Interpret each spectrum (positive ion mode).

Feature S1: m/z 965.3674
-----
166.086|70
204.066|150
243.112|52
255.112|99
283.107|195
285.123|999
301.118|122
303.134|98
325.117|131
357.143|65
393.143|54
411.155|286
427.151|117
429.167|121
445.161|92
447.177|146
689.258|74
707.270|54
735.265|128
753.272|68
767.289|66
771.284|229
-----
Best ion formula, uncertain: C46H61O22+. Another ion of the same compound would help confirm this. Some main peaks are unassigned, so the spectrum may be mixed. Retention time: 5.4 min.

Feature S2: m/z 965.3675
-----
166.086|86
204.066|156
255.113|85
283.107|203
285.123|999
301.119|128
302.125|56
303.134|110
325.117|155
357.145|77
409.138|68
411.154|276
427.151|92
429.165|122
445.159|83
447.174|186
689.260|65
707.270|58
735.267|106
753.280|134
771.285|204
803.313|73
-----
Best ion formula, uncertain: C46H61O22+. Another ion of the same compound would help confirm this. Some main peaks are unassigned, so the spectrum may be mixed. Retention time: 5.4 min.

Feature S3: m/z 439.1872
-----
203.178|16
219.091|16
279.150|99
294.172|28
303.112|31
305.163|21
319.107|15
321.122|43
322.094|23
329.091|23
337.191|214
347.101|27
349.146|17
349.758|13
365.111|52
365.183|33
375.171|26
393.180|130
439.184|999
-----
Losses from the precursor: CH2O2 + H2O to 375.171. Ranked ion formulas (unconfirmed): C24H27N2O6+ (78% of fragment height). If right, neutral C24H26N2O6, [M+H]+. Under C24H27N2O6+: assigned ions: 393.180 C23H25N2O4+, 375.171 C23H23N2O3+, 349.146 C22H21O4+, 337.191 C21H25N2O2+, 321.122 C19H17N2O3+, 319.107 C19H15N2O3+, 303.112 C19H15N2O2+, 279.150 C18H19N2O+. Retention time: 5.5 min.

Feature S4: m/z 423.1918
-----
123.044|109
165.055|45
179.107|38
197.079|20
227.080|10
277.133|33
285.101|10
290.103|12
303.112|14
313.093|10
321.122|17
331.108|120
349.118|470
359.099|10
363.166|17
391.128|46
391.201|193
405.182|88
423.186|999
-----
Losses from the precursor: H2O to 405.182. Low-mass fragments fit 123.044 C7H7O2+. Retention time: 5.5 min.

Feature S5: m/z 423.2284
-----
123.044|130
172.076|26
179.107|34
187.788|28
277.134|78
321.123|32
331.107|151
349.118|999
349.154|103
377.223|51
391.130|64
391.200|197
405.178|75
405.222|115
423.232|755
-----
Best ion formula, uncertain: C25H31N2O4+. This scan alone may not settle the call. Retention time: 5.5 min.

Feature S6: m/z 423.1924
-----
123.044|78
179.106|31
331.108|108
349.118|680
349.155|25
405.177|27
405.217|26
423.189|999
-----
Low-mass fragments fit 123.044 C7H7O2+. Ranked ion formulas (unconfirmed): C24H27N2O5+ (56% of fragment height). Retention time: 5.5 min.

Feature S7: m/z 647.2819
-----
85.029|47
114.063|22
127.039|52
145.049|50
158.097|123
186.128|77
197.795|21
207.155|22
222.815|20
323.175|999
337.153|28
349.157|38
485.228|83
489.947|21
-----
Losses from the precursor: C12H20O10 to 323.175. Low-mass fragments fit 158.097 C11H12N+, 127.039 C6H7O3+. Ranked ion formulas (unconfirmed): C32H43N2O12+ (70% of fragment height). Retention time: 5.5 min.

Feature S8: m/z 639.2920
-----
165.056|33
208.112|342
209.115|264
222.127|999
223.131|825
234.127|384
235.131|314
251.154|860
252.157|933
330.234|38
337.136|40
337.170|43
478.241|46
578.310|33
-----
Best ion formula, uncertain: C32H45O13+. What was isolated is the M+2 isotope of that ion. Retention time: 5.5 min.

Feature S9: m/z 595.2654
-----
82.868|49
174.091|452 C11H12NO+
188.106|54 C12H14NO+
195.065|750 C10H11O4+
210.112|47 C11H16NO3+
339.207|55 C21H27N2O2+
377.239|65
383.196|427 C22H27N2O4+
422.182|81 C21H28NO8+
434.180|157 C22H28NO8+
595.266|999 precursor
-----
Tentatively COC(=O)C1C(O)C(OC(=O)c2cc(OC)c(OC)c(OC)c2)CC2CN3CCc4c([nH]c5cc(OC)ccc45)C3CC21 or a related isomer (C32H38N2O9, [M+H]+). Retention time: 5.6 min.
Structure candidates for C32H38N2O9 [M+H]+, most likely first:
  COC(=O)C1C(O)C(OC(=O)c2cc(OC)c(OC)c(OC)c2)CC2CN3CCc4c([nH]c5cc(OC)ccc45)C3CC21, p=0.28
  COC(=O)C1C2CC3c4[nH]c5cc(OC)ccc5c4CCN3CC2CC(O)C1OC(=O)c1cc(OC)c(OC)c(OC)c1, p=0.03
  other, p=0.69

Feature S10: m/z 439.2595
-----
234.128|30
248.106|22
263.154|19
277.170|36
280.133|44 C18H18NO2+
294.149|36
305.165|109 C20H21N2O+
333.160|23
337.191|914 C21H25N2O2+
365.186|213 C22H25N2O3+ (C4H10O lost)
439.259|999 precursor
-----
Tentatively COC(=O)C1=C2Nc3ccccc3C23CCN2CCCC(C(C)OC(=O)CC(C)C)(C1)C23 or a related isomer (C26H34N2O4, [M+H]+). Retention time: 5.6 min.
Structure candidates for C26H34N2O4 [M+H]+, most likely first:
  COC(=O)C1=C2Nc3ccccc3C23CCN2CCCC(C(C)OC(=O)CC(C)C)(C1)C23, p=0.40
  CCC(C)C(=O)OC(C)C12CCCN3CCC4(C(=C(C(=O)OC)C1)Nc1ccccc14)C32 (in silico), p=0.03
  other, p=0.57

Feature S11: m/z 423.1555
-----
165.055|21
359.212|30
391.128|999 C22H19N2O5+ (CH4O lost)
423.154|777 precursor
-----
Best ion formula, uncertain: C23H23N2O6+. Retention time: 5.6 min.

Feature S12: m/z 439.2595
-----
234.126|21
248.106|28
277.171|32
280.133|47 C18H18NO2+
294.148|39 C19H20NO2+
305.165|119 C20H21N2O+
333.158|21
337.191|879 C21H25N2O2+
365.186|176 C22H25N2O3+ (C4H10O lost)
439.260|999 precursor
-----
Tentatively COC(=O)C1=C2Nc3ccccc3C23CCN2CCCC(C(C)OC(=O)CC(C)C)(C1)C23 or a related isomer (C26H34N2O4, [M+H]+). Retention time: 5.6 min.
Structure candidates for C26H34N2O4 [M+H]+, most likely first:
  COC(=O)C1=C2Nc3ccccc3C23CCN2CCCC(C(C)OC(=O)CC(C)C)(C1)C23, p=0.40
  CCC(C)C(=O)OC(C)C12CCCN3CCC4(C(=C(C(=O)OC)C1)Nc1ccccc14)C32 (in silico), p=0.03
  other, p=0.57

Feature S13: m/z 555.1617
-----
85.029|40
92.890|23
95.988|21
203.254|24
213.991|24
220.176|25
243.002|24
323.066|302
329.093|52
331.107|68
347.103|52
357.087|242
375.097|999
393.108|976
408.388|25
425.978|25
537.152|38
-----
Losses from the precursor: C6H10O5 to 393.108, C6H12O6 to 375.097. Ranked ion formulas (unconfirmed): C27H27N2O11+ (83% of fragment height). Retention time: 5.7 min.

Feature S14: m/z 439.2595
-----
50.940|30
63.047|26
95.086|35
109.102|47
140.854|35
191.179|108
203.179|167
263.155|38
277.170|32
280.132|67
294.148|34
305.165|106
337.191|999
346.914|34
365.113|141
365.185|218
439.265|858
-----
Ranked ion formulas (unconfirmed): C26H35N2O4+ (72% of fragment height). If right, neutral C26H34N2O4, [M+H]+. Under C26H35N2O4+: fragments: 365.185 C22H25N2O3+, 337.191 C21H25N2O2+, 305.165 C20H21N2O+, 203.179 C15H23+, 191.179 C14H23+, 109.102 C8H13+. Retention time: 5.7 min.

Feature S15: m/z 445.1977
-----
165.054|38
192.066|39
192.102|76 C11H14NO2+
204.101|21
212.092|23
218.081|229 C12H12NO3+
220.097|116 C12H14NO3+
327.134|282 C18H19N2O4+
353.149|238 C20H21N2O4+ (C3H8O3 lost)
371.160|656 C20H23N2O5+ (C3H6O2 lost)
385.175|36
395.160|169 C22H23N2O5+ (CH6O2 lost)
413.170|999 C22H25N2O6+ (CH4O lost)
427.186|120 C23H27N2O6+ (H2O lost)
431.181|304 C22H27N2O7+ (CH2 lost)
445.193|208 precursor
-----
Likely formula C23H28N2O7 ([M+H]+, ion C23H29N2O7+). Likely class: Indoles and derivatives. Retention time: 5.7 min.

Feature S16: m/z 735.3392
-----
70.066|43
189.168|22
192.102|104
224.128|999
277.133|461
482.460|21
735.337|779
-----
Ranked ion formulas (unconfirmed): C29H55N2O19+ (81% of fragment height). Retention time: 5.7 min.

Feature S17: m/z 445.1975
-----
165.055|32
165.091|51 C10H13O2+
192.065|34
192.102|66 C11H14NO2+
208.096|22
218.081|235 C12H12NO3+
220.097|91 C12H14NO3+
235.891|22
250.275|20
327.133|272 C18H19N2O4+
353.148|233 C20H21N2O4+ (C3H8O3 lost)
371.160|722 C20H23N2O5+ (C3H6O2 lost)
385.175|44 C21H25N2O5+ (C2H4O2 lost)
395.160|165 C22H23N2O5+ (CH6O2 lost)
413.170|999 C22H25N2O6+ (CH4O lost)
427.184|124
431.181|364 C22H27N2O7+ (CH2 lost)
-----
Likely formula C23H28N2O7 ([M+H]+, ion C23H29N2O7+). Likely class: Indoles and derivatives. Retention time: 5.7 min.

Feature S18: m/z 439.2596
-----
275.117|28
291.113|24
305.165|25
337.120|313
337.191|999 C21H25N2O2+
365.185|22
383.123|20
421.176|75
439.259|589 precursor
-----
Tentatively COC(=O)C1=C2Nc3ccccc3C23CCN2CCCC(C(C)OC(=O)CC(C)C)(C1)C23 or a related isomer (C26H34N2O4, [M+H]+). Retention time: 5.8 min.
Structure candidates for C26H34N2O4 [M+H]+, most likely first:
  COC(=O)C1=C2Nc3ccccc3C23CCN2CCCC(C(C)OC(=O)CC(C)C)(C1)C23, p=0.40
  CCC(C)C(=O)OC(C)C12CCCN3CCC4(C(=C(C(=O)OC)C1)Nc1ccccc14)C32 (in silico), p=0.03
  other, p=0.57

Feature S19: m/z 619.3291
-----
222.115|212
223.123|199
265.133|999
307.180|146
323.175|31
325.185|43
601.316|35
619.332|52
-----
Best ion formula, uncertain: C28H52NaO13+. Another ion of the same compound would help confirm this. Some main peaks are unassigned, so the spectrum may be mixed. Retention time: 5.8 min.

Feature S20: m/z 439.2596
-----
305.164|29
337.121|230
337.191|999 C21H25N2O2+
421.175|71
439.259|840 precursor
-----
Tentatively COC(=O)C1=C2Nc3ccccc3C23CCN2CCCC(C(C)OC(=O)CC(C)C)(C1)C23 or a related isomer (C26H34N2O4, [M+H]+). Retention time: 5.8 min.
Structure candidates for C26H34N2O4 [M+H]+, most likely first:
  COC(=O)C1=C2Nc3ccccc3C23CCN2CCCC(C(C)OC(=O)CC(C)C)(C1)C23, p=0.40
  CCC(C)C(=O)OC(C)C12CCCN3CCC4(C(=C(C(=O)OC)C1)Nc1ccccc14)C32 (in silico), p=0.03
  other, p=0.57

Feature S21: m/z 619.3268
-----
158.096|68 C11H12N+
159.100|38
186.128|56 C13H16N+
187.131|31
221.108|21
222.115|183 C15H14N2+•
223.123|159 C15H15N2+
249.139|32
265.133|999 C17H17N2O+
281.164|46 C18H21N2O+
307.180|36
323.175|565 C20H23N2O2+
324.178|643 C15H24N4O4+•
325.182|623 C21H25O3+
485.226|30
486.231|86
487.234|286 C28H31N4O4+
575.303|39
601.316|23
619.326|105 precursor
-----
Best ion formula, uncertain: C38H43N4O4+. Retention time: 5.8 min.

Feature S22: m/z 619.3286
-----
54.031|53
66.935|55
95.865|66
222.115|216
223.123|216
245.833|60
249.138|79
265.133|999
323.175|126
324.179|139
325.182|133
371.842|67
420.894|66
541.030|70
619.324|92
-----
Best ion formula, uncertain: C28H52NaO13+. Another ion of the same compound would help confirm this. Some main peaks are unassigned, so the spectrum may be mixed. Retention time: 5.9 min.

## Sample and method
Sample origin: Ochrosia elliptica
Instrument: Orbitrap Fusion
Sample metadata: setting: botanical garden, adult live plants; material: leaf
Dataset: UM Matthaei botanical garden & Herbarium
